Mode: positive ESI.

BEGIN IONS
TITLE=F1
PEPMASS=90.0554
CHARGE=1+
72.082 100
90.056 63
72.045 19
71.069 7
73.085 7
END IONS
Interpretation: Low-mass fragments fit 72.045 C3H6NO+. No confident formula. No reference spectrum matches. Elutes at 612 s.

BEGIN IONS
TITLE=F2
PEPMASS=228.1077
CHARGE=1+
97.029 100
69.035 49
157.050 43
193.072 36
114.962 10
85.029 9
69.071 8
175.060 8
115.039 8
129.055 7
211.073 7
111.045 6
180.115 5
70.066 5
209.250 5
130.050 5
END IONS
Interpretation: Low-mass fragments fit 111.045 C6H7O2+, 97.029 C5H5O2+, 85.029 C4H5O2+, 69.071 C5H9+. No confident formula. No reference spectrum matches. Elutes at 616 s.

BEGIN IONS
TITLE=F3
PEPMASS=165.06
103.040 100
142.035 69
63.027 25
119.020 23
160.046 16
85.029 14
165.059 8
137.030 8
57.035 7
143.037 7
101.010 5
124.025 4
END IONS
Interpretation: Low-mass fragments fit 103.040 C4H7O3+. No confident formula. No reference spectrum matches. Elutes at 600 s.

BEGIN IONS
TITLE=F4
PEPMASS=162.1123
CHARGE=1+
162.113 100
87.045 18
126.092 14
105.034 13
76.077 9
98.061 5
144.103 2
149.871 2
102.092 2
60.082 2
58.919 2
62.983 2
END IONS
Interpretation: Low-mass fragments fit 144.103 C7H14NO2+, 102.092 C5H12NO+, 87.045 C4H7O2+, 76.077 C3H10NO+. No confident formula. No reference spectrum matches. Elutes at 607 s.

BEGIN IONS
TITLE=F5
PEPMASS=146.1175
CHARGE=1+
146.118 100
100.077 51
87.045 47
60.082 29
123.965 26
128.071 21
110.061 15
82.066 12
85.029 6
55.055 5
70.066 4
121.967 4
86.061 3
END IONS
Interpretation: Low-mass fragments fit 100.077 C5H10NO+, 87.045 C4H7O2+, 70.066 C4H8N+. No confident formula. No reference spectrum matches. Elutes at 595 s.

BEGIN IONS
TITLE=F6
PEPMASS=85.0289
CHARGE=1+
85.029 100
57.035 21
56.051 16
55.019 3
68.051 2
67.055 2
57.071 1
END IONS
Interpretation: Low-mass fragments fit 55.019 C3H3O+. No confident formula. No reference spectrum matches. Elutes at 616 s.

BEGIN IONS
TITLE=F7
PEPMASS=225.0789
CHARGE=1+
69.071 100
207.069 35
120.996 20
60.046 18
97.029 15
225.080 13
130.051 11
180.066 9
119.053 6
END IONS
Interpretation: Low-mass fragments fit 69.071 C5H9+. No confident formula. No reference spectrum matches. Elutes at 615 s.

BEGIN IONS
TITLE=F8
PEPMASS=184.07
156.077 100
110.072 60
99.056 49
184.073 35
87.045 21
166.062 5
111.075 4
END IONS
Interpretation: Low-mass fragments fit 99.056 C4H7N2O+, 87.045 C4H7O2+. No confident formula. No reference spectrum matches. Elutes at 619 s.

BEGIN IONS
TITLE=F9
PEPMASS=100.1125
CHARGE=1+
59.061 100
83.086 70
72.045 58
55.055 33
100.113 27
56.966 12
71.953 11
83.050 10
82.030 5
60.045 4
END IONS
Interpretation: Low-mass fragments fit 83.086 C6H11+. No confident formula. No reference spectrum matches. Elutes at 609 s.

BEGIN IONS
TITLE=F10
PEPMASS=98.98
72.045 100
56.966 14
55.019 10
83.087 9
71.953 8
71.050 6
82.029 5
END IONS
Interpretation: Likely inorganic or metal-containing ion. A better scan would help confirm this. Elutes at 616 s.

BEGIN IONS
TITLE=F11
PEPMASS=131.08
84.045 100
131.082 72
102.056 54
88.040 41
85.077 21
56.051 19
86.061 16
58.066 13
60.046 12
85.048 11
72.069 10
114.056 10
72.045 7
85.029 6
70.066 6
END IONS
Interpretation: No confident formula. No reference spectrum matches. Elutes at 620 s.

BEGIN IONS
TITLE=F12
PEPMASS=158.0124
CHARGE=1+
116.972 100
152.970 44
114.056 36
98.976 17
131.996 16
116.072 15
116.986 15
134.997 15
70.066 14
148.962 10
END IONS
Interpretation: Likely inorganic or metal-containing ion. Elutes at 599 s.

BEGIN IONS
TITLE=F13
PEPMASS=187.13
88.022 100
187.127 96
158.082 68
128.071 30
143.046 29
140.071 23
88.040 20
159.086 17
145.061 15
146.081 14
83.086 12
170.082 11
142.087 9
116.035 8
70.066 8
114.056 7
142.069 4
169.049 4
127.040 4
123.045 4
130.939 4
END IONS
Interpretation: No confident formula. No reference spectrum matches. Elutes at 614 s.

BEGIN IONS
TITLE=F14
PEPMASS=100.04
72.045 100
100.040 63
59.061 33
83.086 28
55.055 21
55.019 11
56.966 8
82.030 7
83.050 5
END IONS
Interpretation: Low-mass fragments fit 82.030 C4H4NO+, 72.045 C3H6NO+. No confident formula. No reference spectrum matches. Elutes at 611 s.

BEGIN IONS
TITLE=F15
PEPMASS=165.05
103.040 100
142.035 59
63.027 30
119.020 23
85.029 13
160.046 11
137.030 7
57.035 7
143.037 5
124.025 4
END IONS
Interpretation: Probably not a sample metabolite as such: magnesium adduct ion, MgC6H9N2O2+. Elutes at 594 s.

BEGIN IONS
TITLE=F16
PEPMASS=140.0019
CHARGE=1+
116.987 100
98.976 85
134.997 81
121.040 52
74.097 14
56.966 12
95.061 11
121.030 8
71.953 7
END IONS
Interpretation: Likely inorganic or metal-containing ion. Elutes at 604 s.

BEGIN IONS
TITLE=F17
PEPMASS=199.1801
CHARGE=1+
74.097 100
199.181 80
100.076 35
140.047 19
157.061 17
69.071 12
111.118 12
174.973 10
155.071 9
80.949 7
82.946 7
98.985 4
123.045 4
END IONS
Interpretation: Low-mass fragments fit 111.118 C8H15+, 100.076 C5H10NO+, 74.097 C4H12N+. No confident formula. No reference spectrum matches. Elutes at 621 s.

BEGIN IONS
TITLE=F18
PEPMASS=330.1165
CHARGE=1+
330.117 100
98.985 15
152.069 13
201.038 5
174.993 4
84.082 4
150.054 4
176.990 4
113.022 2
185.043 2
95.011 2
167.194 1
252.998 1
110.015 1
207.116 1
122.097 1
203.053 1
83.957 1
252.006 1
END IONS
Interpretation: Low-mass fragments fit 122.097 C8H12N+, 84.082 C5H10N+. No confident formula. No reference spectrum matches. Elutes at 605 s.

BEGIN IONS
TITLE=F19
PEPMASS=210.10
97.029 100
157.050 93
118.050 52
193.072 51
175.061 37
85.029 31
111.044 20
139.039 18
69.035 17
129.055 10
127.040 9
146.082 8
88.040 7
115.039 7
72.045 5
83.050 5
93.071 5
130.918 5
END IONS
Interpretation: Low-mass fragments fit 146.082 C6H12NO3+, 93.071 C7H9+, 88.040 C3H6NO2+, 72.045 C3H6NO+. No confident formula. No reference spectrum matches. Elutes at 619 s.

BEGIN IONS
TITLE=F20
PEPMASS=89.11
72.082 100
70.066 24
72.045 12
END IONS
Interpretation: Low-mass fragments fit 72.082 C4H10N+. No confident formula. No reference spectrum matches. Elutes at 606 s.

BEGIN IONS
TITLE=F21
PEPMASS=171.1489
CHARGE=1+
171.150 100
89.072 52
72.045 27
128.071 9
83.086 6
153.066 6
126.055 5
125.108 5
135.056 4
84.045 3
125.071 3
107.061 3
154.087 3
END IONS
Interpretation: Low-mass fragments fit 125.108 C7H13N2+, 89.072 C3H9N2O+, 84.045 C4H6NO+, 83.086 C6H11+, 72.045 C3H6NO+. No confident formula. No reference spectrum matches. Elutes at 620 s.

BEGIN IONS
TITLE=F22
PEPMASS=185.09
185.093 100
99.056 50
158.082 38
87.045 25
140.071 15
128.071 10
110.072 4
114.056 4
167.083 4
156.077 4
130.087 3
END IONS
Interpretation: Low-mass fragments fit 156.077 C6H10N3O2+, 130.087 C6H12NO2+, 87.045 C4H7O2+. No confident formula. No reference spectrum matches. Elutes at 615 s.

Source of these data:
Source: Microbacterium_sp
Acquired on: Q Exactive
Preparation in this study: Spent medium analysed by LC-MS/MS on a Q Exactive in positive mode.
This injection: strain: URHA0036; material: spent medium; method: Q Exactive, positive mode, LC-MS/MS; treatment: bacterial isolate incubation in plant exudates
Study: Avena isolates exudates uptake
